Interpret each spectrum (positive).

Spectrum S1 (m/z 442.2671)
107.050 109 C7H7O+
144.077 52 C5H10N3O2+
147.048 90
149.062 69
205.135 179 C12H17N2O+
206.117 999 C12H16NO2+
207.122 198
220.130 97 C8H18N3O4+
277.188 103
294.215 90 C16H28N3O2+
425.242 83 C25H33N2O4+ loss of NH3
426.248 43
442.266 143 C25H36N3O4+ (precursor)
Call: Ion C25H36N3O4+, likely [M+H]+ of C25H35N3O4; structure open. Likely class: Phenols. Estimated probability 0.83. It comes off at 177 s.
Candidates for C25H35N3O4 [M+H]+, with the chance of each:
- 0.11 NCCCCN(CCCNC(=O)CCc1ccc(O)cc1)C(=O)CCc1ccc(O)cc1 (in silico)
- 0.05 O=C(CCc1ccc(O)cc1)NCCCCNCCCNC(=O)CCc1ccc(O)cc1 (in silico)
- 0.84 not listed

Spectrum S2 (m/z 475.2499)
112.081 65
126.025 61
138.053 213 C5H9NNaO2+
152.016 56
154.088 57
170.055 57
187.113 81 C13H15O+
202.904 54
214.067 70
219.115 260
238.129 82 C9H20NO6+
246.118 285
247.100 89
265.067 59 C11H14NaO6+
265.118 156
267.153 73 C10H23N2O6+
299.082 69
327.149 69
331.202 70
332.195 145
333.199 95
360.182 109 C20H26NO5+
378.199 520
379.183 57
380.182 84
383.737 57
387.198 55 C18H28N4NaO4+ loss of C4H8O2
475.249 999 C22H36N4NaO6+ (precursor)
Call: Best ion formula, uncertain: C22H36N4NaO6+. This ion alone may not settle the call. Estimated probability 0.55. It comes off at 221 s.

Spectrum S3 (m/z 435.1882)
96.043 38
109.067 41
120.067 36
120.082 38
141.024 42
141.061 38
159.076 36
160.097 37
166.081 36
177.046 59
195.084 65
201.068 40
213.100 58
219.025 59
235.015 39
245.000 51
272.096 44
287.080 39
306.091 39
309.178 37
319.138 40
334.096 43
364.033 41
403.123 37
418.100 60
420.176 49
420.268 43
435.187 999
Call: Best ion formula, uncertain: C23H28N2NaO5+. This ion alone may not settle the call. It comes off at 222 s.

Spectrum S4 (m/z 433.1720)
121.068 68
126.015 75 C3H5NNaO3+
128.963 56
147.032 64
158.122 58
171.095 63
173.119 56 C9H17O3+
179.115 58 C8H16N2NaO+
181.051 82 C9H9O4+
184.015 75
194.099 69
199.009 55
199.034 76
215.063 51 C6H12N2NaO5+
224.085 68
225.019 64
235.056 62
257.112 85
263.172 69
264.115 51
299.129 62 C18H19O4+
310.174 55
343.018 52
347.163 51
363.124 54 C22H19O5+ loss of CH7N2Na
404.073 51
418.140 107
433.171 999 C23H26N2NaO5+ (precursor)
Call: Best ion formula, uncertain: C23H26N2NaO5+. Likely class: Cinnamic acids and derivatives. This ion alone may not settle the call. Estimated probability 0.87. It comes off at 225 s.

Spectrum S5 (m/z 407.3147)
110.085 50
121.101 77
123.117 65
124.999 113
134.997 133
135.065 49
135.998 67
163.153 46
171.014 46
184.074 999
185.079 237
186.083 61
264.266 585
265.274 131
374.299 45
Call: By mass alone: 123.117 C9H15+, 121.101 C9H13+. It comes off at 509 s.

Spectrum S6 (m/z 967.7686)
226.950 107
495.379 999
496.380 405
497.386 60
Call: [2M+Na]+ of C31H52O3; a weak lead is alpha-TOCHOPHERYL ACETATE, CC(=O)Oc1c(C)c(C)c2c(c1C)CCC(C)(CCCC(C)CCCC(C)CCCC(C)C)O2 or something close to it. This ion alone may not settle the call. Estimated probability 0.51. It comes off at 577 s.

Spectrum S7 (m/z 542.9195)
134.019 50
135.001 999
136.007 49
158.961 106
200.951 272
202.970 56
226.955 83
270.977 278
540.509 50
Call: Reads as inorganic or metal-containing ion. This scan alone may not settle the call. Estimated probability 0.70. It comes off at 666 s.

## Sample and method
Source given for the study: animalia
MS platform: maXis
Preparation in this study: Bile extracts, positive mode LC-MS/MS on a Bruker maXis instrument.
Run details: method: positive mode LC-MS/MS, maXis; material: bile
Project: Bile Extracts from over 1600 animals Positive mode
Keywords: Bile Acids, Animals, Bile Salts
